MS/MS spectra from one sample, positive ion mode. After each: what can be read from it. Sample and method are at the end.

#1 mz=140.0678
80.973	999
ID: Likely inorganic or metal-containing ion. A better scan would help confirm this. Elutes at 0.0 min.

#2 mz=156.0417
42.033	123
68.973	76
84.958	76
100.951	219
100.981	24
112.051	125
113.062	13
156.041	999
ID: Ion formula probably C3H11NO4P+. A better scan would help confirm this. Elutes at 0.8 min.

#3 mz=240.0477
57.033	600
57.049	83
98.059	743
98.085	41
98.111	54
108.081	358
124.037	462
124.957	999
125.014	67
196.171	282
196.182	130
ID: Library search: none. Formula: undetermined. By mass alone: 57.033 C3H5O+. Elutes at 0.9 min.

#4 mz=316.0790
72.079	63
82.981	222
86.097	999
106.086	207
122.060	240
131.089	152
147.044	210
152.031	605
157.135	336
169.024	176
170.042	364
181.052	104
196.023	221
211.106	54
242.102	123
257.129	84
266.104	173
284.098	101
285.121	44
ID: Ion formula probably C14H15NNaO6+. This ion alone may not settle the call. Elutes at 1.3 min.

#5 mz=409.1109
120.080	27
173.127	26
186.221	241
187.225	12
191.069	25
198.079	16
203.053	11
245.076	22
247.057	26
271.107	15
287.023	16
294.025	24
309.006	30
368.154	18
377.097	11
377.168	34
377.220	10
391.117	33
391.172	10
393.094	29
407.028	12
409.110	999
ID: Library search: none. Formula: undetermined. Mass differences fit C6H10O5 to 247.057. By mass alone: 120.080 C8H10N+. Elutes at 1.3 min.

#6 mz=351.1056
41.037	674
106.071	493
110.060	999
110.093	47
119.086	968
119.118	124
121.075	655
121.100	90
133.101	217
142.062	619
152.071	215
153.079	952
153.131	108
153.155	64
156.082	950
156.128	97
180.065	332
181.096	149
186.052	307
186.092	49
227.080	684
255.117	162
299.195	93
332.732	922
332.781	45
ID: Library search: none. Formula: undetermined. By mass alone: 133.101 C10H13+, 119.118 C5H15N2O+, 119.086 C9H11+. Elutes at 1.4 min.

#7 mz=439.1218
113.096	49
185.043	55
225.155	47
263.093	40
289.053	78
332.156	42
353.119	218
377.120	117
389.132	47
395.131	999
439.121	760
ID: Ion formula probably C18H24NaO11+. Elutes at 1.4 min.
Peak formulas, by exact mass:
113.096 C7H13O+
185.043 C8H9O5+
263.093 C14H15O5+
353.119 C15H22NaO8+ loss of C3H2O3
377.120 C17H22NaO8+ loss of CH2O3
395.131 C17H24NaO9+ loss of CO2
439.121 C18H24NaO11+ (precursor)

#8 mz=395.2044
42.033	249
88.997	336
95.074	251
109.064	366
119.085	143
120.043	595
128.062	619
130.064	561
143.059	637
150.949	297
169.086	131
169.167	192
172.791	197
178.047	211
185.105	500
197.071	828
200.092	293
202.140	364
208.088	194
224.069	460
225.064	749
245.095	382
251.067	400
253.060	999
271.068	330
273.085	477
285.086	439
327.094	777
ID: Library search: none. Formula: undetermined. By mass alone: 119.085 C9H11+, 42.033 C2H4N+. Elutes at 1.6 min.

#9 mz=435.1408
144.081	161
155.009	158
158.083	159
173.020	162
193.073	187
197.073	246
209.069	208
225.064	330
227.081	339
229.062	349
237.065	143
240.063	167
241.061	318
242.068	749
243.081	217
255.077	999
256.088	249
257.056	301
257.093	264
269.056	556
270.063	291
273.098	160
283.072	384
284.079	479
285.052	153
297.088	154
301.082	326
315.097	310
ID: Ion formula probably C20H23N2O9+. Elutes at 1.6 min.
Structure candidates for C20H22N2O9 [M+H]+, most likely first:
Glucodichotomine B, O=C(O)c1cc2c([nH]c3ccccc32)c(C(CO)OC2OC(CO)C(O)C(O)C2O)n1: 0.38
not listed: 0.62
Peak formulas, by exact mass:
144.081 C10H10N+
155.009 C5H3N2O4+
158.083 C10H10N2+•
173.020 C5H5N2O5+
193.073 C10H11NO3+•
209.069 C13H9N2O+
225.064 C13H9N2O2+
227.081 C13H11N2O2+
229.062 C12H9N2O3+
237.065 C14H9N2O2+
240.063 C14H10NO3+
241.061 C13H9N2O3+
242.068 C13H10N2O3+•
255.077 C14H11N2O3+
257.056 C13H9N2O4+
257.093 C14H13N2O3+
269.056 C14H9N2O4+
270.063 C14H10N2O4+•
273.098 C12H17O7+
283.072 C15H11N2O4+
284.079 C15H12N2O4+•
285.052 C14H9N2O5+
297.088 C16H13N2O4+
301.082 C15H13N2O5+
315.097 C16H15N2O5+

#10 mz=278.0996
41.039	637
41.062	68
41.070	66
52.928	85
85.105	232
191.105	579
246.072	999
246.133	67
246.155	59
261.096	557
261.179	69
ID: Ion formula probably C12H17NNaO5+. Elutes at 1.9 min.
Peak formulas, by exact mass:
41.039 C3H5+
191.105 C10H16NaO2+ loss of C2HNO3
246.072 C11H13NNaO4+ loss of CH4O
261.096 C12H16NNaO4+•

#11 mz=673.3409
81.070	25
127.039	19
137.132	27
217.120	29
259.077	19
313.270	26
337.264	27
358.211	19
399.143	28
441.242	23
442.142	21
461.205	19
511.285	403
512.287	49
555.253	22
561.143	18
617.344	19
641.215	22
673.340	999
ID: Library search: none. Formula: undetermined. Mass differences fit C6H10O5 to 511.285. By mass alone: 137.132 C10H17+, 81.070 C6H9+. Elutes at 1.9 min.

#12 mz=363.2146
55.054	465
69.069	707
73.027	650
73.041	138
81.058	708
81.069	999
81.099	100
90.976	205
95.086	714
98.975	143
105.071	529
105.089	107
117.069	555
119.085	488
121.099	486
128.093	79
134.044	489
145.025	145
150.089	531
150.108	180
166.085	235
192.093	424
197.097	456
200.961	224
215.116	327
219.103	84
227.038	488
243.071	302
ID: Ion formula probably C19H32NaO5+. This ion alone may not settle the call. Elutes at 1.9 min.

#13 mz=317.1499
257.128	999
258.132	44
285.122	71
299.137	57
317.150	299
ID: Ion formula probably C17H21N2O4+. Elutes at 1.9 min.
Peak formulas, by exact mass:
257.128 C15H17N2O2+ loss of C2H4O2
285.122 C16H17N2O3+ loss of CH4O
299.137 C17H19N2O3+ loss of H2O
317.150 C17H21N2O4+ (precursor)

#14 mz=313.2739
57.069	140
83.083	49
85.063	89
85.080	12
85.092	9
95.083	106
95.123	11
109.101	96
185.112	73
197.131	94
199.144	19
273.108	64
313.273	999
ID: Composition C19H37O3+; not identified further. Elutes at 2.3 min.

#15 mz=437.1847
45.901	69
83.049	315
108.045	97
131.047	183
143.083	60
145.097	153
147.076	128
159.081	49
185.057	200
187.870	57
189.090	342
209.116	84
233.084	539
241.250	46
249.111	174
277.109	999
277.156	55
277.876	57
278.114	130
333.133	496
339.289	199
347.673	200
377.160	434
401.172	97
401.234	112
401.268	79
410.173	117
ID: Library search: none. Formula: undetermined. Mass differences fit HCN to 410.173. By mass alone: 108.045 C6H6NO+. Elutes at 2.4 min.

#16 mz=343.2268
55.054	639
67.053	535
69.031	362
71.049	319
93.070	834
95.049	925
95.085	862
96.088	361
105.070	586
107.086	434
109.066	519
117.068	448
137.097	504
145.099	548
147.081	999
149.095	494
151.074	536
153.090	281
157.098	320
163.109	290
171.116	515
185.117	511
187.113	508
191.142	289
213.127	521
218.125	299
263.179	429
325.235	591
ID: C22H31O3+; most likely C22H30O3 as [M+H]+. No structure assigned. Elutes at 2.6 min.
Structure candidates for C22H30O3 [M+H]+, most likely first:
Trimegestone, CC(O)C(=O)C1(C)CCC2C3CCC4=CC(=O)CCC4=C3CCC21C: 0.16
not listed: 0.84
Peak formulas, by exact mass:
55.054 C4H7+
67.053 C5H7+
71.049 C4H7O+
93.070 C7H9+
95.049 C6H7O+
95.085 C7H11+
105.070 C8H9+
107.086 C8H11+
147.081 C10H11O+
149.095 C10H13O+
151.074 C9H11O2+
153.090 C9H13O2+
171.116 C13H15+
185.117 C10H17O3+
191.142 C13H19O+
213.127 C15H17O+
263.179 C20H23+ loss of C2H8O3

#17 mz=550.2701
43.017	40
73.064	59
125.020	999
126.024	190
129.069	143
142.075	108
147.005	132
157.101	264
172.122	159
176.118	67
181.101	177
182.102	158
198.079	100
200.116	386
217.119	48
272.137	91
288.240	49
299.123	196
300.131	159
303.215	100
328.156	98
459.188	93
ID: Ion formula probably C27H42NaO10+. What was isolated is the M+1 isotope of that ion. Elutes at 2.9 min.

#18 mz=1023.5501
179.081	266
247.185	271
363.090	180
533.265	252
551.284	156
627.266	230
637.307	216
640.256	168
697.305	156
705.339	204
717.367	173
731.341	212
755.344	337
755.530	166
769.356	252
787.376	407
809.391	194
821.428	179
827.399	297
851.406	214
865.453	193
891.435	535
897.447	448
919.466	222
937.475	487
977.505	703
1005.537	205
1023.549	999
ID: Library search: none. Formula: undetermined. Mass differences fit H2O to 1005.537, C2H6O to 977.505. Elutes at 3.0 min.

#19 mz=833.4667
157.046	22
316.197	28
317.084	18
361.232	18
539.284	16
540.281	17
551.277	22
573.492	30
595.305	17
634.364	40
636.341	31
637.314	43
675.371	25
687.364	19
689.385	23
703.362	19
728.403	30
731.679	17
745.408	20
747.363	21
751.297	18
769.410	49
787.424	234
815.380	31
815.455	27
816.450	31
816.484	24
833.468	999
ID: Ion formula probably C43H70NaO14+. Elutes at 3.3 min.
Peak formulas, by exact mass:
157.046 C5H10NaO4+
361.232 C20H34NaO4+
595.305 C29H48NaO11+
634.364 C33H55NaO10+•
637.314 C31H50NaO12+
703.362 C36H56NaO12+
745.408 C39H62NaO12+ loss of C4H8O2
787.424 C41H64NaO13+ loss of C2H6O
815.455 C43H68NaO13+ loss of H2O
833.468 C43H70NaO14+ (precursor)

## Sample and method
Species: Thapsia garganica
Preparation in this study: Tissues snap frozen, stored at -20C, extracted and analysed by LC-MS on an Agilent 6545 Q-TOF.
Study: Thapsia Chemical Defense
